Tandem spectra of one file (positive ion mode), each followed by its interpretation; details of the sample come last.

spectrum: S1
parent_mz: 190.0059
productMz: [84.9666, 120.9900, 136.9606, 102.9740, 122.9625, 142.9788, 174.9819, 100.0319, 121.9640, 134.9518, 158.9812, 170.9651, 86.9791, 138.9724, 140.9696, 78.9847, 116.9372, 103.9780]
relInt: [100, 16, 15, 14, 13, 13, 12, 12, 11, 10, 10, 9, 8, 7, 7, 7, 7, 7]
Reads as inorganic or metal-containing ion. This scan alone may not settle the call. Retention time: 1.0 min.

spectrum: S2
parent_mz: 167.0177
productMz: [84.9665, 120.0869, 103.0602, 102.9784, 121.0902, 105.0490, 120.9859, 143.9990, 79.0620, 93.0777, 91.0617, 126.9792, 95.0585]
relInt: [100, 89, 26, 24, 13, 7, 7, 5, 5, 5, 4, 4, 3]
Reads as inorganic or metal-containing ion. This scan alone may not settle the call. Retention time: 1.0 min.

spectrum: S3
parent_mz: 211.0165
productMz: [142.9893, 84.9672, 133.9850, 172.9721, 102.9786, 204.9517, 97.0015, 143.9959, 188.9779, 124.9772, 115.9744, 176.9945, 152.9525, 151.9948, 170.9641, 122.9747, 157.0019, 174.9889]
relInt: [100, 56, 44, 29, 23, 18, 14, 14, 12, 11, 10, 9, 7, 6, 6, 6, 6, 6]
Reads as inorganic or metal-containing ion. Retention time: 1.0 min.

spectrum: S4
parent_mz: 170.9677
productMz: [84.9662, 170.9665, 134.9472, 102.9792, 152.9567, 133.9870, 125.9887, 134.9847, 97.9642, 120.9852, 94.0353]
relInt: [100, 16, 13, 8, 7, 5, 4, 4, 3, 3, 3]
Reads as inorganic or metal-containing ion. Retention time: 1.1 min.

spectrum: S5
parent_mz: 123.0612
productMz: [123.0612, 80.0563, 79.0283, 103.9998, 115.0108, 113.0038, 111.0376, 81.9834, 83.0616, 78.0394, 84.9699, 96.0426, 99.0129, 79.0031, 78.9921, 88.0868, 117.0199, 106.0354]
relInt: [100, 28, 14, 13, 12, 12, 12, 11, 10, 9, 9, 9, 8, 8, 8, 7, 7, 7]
Precursor loses NH3 to 106.0354, HNCO to 80.0563, CH3NO to 78.0394. Retention time: 1.1 min.

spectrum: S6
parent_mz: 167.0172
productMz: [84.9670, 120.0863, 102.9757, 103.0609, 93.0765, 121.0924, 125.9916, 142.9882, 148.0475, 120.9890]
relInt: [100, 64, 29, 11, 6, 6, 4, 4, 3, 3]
Reads as inorganic or metal-containing ion. This scan alone may not settle the call. Retention time: 1.1 min.

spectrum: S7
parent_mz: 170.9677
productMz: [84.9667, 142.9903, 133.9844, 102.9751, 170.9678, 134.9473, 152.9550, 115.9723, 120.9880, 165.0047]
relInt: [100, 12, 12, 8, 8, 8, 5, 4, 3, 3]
Reads as inorganic or metal-containing ion. Retention time: 1.1 min.

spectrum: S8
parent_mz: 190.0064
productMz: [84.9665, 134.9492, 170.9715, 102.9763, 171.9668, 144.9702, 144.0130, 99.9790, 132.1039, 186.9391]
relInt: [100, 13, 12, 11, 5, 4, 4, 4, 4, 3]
Reads as inorganic or metal-containing ion. This scan alone may not settle the call. Retention time: 1.1 min.

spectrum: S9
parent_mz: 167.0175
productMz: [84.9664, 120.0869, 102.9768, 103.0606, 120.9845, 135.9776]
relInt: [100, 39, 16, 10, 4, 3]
Reads as inorganic or metal-containing ion. This scan alone may not settle the call. Retention time: 1.1 min.

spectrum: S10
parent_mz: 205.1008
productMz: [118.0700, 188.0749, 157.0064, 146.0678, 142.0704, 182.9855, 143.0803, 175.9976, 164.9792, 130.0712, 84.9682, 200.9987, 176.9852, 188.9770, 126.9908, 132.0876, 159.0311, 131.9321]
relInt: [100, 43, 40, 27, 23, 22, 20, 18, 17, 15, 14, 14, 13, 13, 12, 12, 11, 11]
Tentative composition C8H17N2O2S+. Much of the strong signal is not assigned to this ion. Retention time: 1.1 min.

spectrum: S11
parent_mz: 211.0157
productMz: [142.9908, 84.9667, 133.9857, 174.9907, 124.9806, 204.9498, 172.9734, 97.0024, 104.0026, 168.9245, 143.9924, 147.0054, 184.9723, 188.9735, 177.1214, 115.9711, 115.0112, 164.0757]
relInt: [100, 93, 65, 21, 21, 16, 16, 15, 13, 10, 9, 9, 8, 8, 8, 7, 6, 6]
Reads as inorganic or metal-containing ion. Retention time: 1.1 min.

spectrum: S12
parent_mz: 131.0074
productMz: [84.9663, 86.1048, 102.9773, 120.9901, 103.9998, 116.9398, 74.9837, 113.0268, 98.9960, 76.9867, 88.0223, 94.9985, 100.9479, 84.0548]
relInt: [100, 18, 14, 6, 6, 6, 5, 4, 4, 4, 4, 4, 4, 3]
Precursor loses C2H4 to 102.9773, C2H6O to 84.9663. Retention time: 1.1 min.

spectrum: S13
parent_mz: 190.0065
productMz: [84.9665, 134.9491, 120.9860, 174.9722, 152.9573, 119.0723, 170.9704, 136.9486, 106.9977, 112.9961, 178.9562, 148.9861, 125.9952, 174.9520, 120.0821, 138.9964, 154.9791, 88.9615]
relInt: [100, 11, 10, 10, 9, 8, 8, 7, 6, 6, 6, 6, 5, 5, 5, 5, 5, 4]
Reads as inorganic or metal-containing ion. This scan alone may not settle the call. Retention time: 1.1 min.

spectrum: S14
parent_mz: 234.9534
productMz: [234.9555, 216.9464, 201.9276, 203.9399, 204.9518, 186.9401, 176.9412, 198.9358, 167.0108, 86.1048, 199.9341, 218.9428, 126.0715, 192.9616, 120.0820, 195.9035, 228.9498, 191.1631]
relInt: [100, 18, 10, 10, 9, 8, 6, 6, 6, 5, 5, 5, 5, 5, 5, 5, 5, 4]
Reads as inorganic or metal-containing ion. This scan alone may not settle the call. Retention time: 1.1 min.

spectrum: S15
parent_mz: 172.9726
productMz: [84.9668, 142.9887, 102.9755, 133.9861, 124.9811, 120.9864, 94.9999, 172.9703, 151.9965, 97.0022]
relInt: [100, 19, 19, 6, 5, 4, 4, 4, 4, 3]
Reads as inorganic or metal-containing ion. Retention time: 1.1 min.

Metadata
Mass spectrometer: impact
Method: organic extract, LC-MS positive
Run type: pooled QC
Dataset: Leishmania major ear infection Apr 2017
